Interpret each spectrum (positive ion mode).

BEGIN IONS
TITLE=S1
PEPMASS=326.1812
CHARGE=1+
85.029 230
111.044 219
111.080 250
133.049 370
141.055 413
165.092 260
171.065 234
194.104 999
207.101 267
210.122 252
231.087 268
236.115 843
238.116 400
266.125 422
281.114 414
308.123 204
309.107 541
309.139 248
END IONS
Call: Low-mass fragments fit 133.049 C5H9O4+, 111.080 C7H11O+, 111.044 C6H7O2+, 85.029 C4H5O2+. Eluted at 1.5 min.

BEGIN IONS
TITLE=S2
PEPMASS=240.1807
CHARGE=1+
89.060 428 C4H9O2+
107.070 44 C4H11O3+ (piece *OCCOCCO)
133.086 269
151.097 52 C6H15O4+ (piece *OCCOCCOCCO)
177.112 54 C8H17O4+ (C2H9NO lost)
195.123 999 C8H19O5+ (C2H7N lost)
END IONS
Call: Likely 3,6,9,12-Tetraoxatetradecan-1-ol, CCOCCOCCOCCOCCO (C10H22O5, [M+NH4]+). Likely class: Organooxygen compounds. (p = 0.73). Eluted at 1.6 min.
Chance of each structure for C10H22O5 [M+NH4]+: 3,6,9,12-Tetraoxatetradecan-1-ol, CCOCCOCCOCCOCCO: 0.73 | none of these: 0.27

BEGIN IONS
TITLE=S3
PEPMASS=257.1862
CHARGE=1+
81.070 137 C6H9+
85.065 210 C5H9O+
109.065 156 C7H9O+
114.091 958 C6H12NO+
127.075 241 C7H11O2+
131.118 999 C6H15N2O+
215.103 235
257.187 469 C13H25N2O3+ precursor
END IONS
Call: Ion formula probably C13H25N2O3+. (p = 0.69). Eluted at 1.9 min.

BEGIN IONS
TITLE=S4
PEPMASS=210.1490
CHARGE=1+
81.070 15 C6H9+
87.044 16 C4H7O2+
99.044 23 C5H7O2+
101.060 83 C5H9O2+
129.054 24
136.112 34 C9H14N+ (C3H6O2 lost)
149.023 18
150.128 14 C10H16N+ (C2H4O2 lost)
164.071 27
164.107 35 C10H14NO+ (C2H6O lost)
174.055 20
178.123 43 C11H16NO+ (CH4O lost)
192.065 86
192.102 41
192.121 21
192.139 24 C12H18NO+ (H2O lost)
195.125 56 C11H17NO2+•
210.149 999 C12H20NO2+ precursor
END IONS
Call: Ion formula probably C12H20NO2+. (p = 0.72). Eluted at 2.0 min.

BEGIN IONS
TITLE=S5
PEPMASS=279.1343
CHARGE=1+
101.060 127 C5H9O2+
113.060 13
119.016 129
146.060 22 C9H8NO+
149.024 357 C8H5O3+
217.134 19 C13H17N2O+ (CH2O3 lost)
219.114 13
233.129 25 C13H17N2O2+ (CH2O2 lost)
234.113 16 C13H16NO3+ (CH3NO lost)
235.145 22 C13H19N2O2+ (CO2 lost)
243.114 15
247.110 23
251.140 15 C13H19N2O3+ (CO lost)
261.090 23
261.124 147 C14H17N2O3+ (H2O lost)
262.074 17
262.108 29 C14H16NO4+ (NH3 lost)
279.135 999 C14H19N2O4+ precursor
END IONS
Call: Ion formula probably C14H19N2O4+. (p = 0.59). Eluted at 2.1 min.

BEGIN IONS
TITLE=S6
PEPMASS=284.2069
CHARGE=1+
89.060 574 C4H9O2+
126.066 895
133.086 433 C6H13O3+
138.092 47
151.096 64 C6H15O4+
177.113 75
220.134 44
222.112 50
224.091 70
239.104 51
239.149 999 C10H23O6+ (C2H7N lost)
248.092 76
248.129 46
266.068 52
266.102 115
266.142 102
266.175 191
267.132 103
END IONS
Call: Ion C12H30NO6+, likely [M+NH4]+ of C12H26O6; structure open. Likely class: Organooxygen compounds. A better scan would help confirm this. (p = 0.86). Eluted at 2.1 min.
Chance of each structure for C12H26O6 [M+NH4]+: 3,6,9,12,15-Pentaoxaheptadecan-1-ol, CCOCCOCCOCCOCCOCCO: 0.49 | none of these: 0.51

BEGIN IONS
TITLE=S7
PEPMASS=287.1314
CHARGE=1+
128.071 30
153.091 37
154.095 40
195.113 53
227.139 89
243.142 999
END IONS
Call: Precursor loses CO2 to 243.142. Formula candidates: C14H23O4S+ 0.12. Eluted at 2.3 min.

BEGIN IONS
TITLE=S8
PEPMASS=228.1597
82.065 15 C5H8N+
84.081 18 C5H10N+
96.081 29 C6H10N+
98.097 29 C6H12N+
100.076 138 C5H10NO+
138.128 93 C9H16N+ (C3H6O3 lost)
150.128 27 C10H16N+ (C2H6O3 lost)
168.066 58
168.138 23 C10H18NO+ (C2H4O2 lost)
182.081 15
186.149 58 C10H20NO2+ (C2H2O lost)
192.138 18 C12H18NO+ (2 H2O lost)
196.060 16
210.076 18
210.114 18
210.148 74 C12H20NO2+ (H2O lost)
210.167 38
228.159 999 C12H22NO3+ precursor
END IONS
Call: Ion C12H22NO3+, likely [M+H]+ of C12H21NO3; structure open. (p = 0.83). Eluted at 2.4 min.

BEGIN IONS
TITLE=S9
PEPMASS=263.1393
87.044 19 C4H7O2+
95.049 19 C6H7O+
97.065 18 C6H9O+
101.060 19 C5H9O2+
186.076 19
203.082 26 C11H11N2O2+ (C3H8O lost)
203.119 30 C12H15N2O+ (C2H4O2 lost)
204.066 52 C11H10NO3+ (C3H9N lost)
217.098 21 C12H13N2O2+ (C2H6O lost)
217.134 47 C13H17N2O+ (CH2O2 lost)
219.149 28 C13H19N2O+ (CO2 lost)
227.082 112
227.118 82 C14H15N2O+ (2 H2O lost)
231.113 42 C13H15N2O2+ (CH4O lost)
235.145 21 C13H19N2O2+ (CO lost)
245.092 146
245.129 168 C14H17N2O2+ (H2O lost)
263.140 999 C14H19N2O3+ precursor
END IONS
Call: Ion formula probably C14H19N2O3+. (p = 0.90). Eluted at 2.5 min.

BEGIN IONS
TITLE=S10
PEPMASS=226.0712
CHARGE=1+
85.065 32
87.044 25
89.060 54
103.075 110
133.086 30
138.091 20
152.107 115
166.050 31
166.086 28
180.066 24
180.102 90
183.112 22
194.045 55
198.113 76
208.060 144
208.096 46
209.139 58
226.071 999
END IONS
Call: Ion formula probably C10H12NO5+. Eluted at 2.7 min.

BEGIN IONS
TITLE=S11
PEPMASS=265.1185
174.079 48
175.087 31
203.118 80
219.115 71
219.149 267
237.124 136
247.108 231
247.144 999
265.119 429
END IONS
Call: Ion formula C13H17N2O4+; adduct and structure open. Eluted at 2.9 min.

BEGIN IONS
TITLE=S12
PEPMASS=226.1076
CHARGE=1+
101.060 777 C5H9O2+
108.081 73 C7H10N+
109.065 97 C7H9O+
120.044 167 C7H6NO+
126.092 244 C7H12NO+
127.076 62 C7H11O2+ (C4H5NO2 lost)
138.091 52 C8H12NO+ (C3H4O3 lost)
152.071 83 C8H10NO2+ (C3H6O2 lost)
166.086 80 C9H12NO2+ (C2H4O2 lost)
176.035 111
180.058 53
194.045 999
194.081 69 C10H12NO3+ (CH4O lost)
198.113 87 C10H16NO3+ (CO lost)
208.061 223
208.097 152 C11H14NO3+ (H2O lost)
208.170 66
226.106 905 C11H16NO4+ precursor
END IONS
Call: Ion C11H16NO4+, likely [M+H]+ of C11H15NO4; structure open. (p = 0.76). Eluted at 2.9 min.

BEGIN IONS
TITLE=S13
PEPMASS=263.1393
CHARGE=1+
79.054 17 C6H7+
86.097 45 C5H12N+
104.053 113
116.070 56 C5H10NO2+
120.081 38 C8H10N+
127.039 17 C6H7O3+
150.049 29
177.103 21 C10H13N2O+ (C4H6O2 lost)
201.138 24 C13H17N2+ (CH2O3 lost)
203.118 19 C12H15N2O+ (C2H4O2 lost)
217.097 21 C12H13N2O2+ (C2H6O lost)
217.136 47
231.113 79 C13H15N2O2+ (CH4O lost)
245.056 224
245.091 61
245.128 275 C14H17N2O2+ (H2O lost)
246.112 22 C14H16NO3+ (NH3 lost)
263.139 999 C14H19N2O3+ precursor
END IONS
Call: Ion formula probably C14H19N2O3+. (p = 0.75). Eluted at 3.0 min.

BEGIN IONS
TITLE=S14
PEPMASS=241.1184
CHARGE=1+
107.086 91 C8H11+
135.080 110 C9H11O+
138.091 96 C8H12NO+
163.075 98 C10H11O2+ (CH6N2O2 lost)
164.071 156 C9H10NO2+ (C2H7NO2 lost)
166.086 144 C9H12NO2+ (C2H5NO2 lost)
177.055 81 C10H9O3+ (CH8N2O lost)
177.091 88
181.085 81 C10H13O3+ (CH4N2O lost)
181.099 102
192.066 268 C10H10NO3+ (CH7NO lost)
196.097 155 C10H14NO3+ (CH3NO lost)
205.086 93
205.122 96
209.092 999 C10H13N2O3+ (CH4O lost)
223.059 91
223.096 91
224.093 122
END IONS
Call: Ion C11H17N2O4+, likely [M+H]+ of C11H16N2O4; structure open. (p = 0.84). Eluted at 3.0 min.

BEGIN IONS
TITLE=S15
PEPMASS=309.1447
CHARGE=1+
160.076 102 C10H10NO+
162.091 104 C10H12NO+
202.123 105 C13H16NO+
228.066 95 C13H10NO3+ (C2H11NO2 lost)
230.118 138 C14H16NO2+ (CH5NO3 lost)
231.114 92 C13H15N2O2+ (C2H6O3 lost)
246.076 96 C13H12NO4+ (C2H9NO lost)
247.145 207 C14H19N2O2+ (CH2O3 lost)
265.155 347 C14H21N2O3+ (CO2 lost)
273.087 120
273.123 95 C15H17N2O3+ (2 H2O lost)
274.072 81
277.119 81 C14H17N2O4+ (CH4O lost)
291.098 654
291.134 282 C15H19N2O4+ (H2O lost)
291.172 86
292.082 363
309.145 999 C15H21N2O5+ precursor
END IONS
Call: Ion formula probably C15H21N2O5+. A better scan would help confirm this. (p = 0.87). Eluted at 3.0 min.

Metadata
Source given for the study: Ocean Environmental Samples
Acquired on: Q Exactive
Study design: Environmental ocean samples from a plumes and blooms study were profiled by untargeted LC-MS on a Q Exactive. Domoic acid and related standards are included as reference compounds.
Run details: method: Q Exactive LC-MS
Title: 220420 PlumesBlooms EnvMetabOrbi
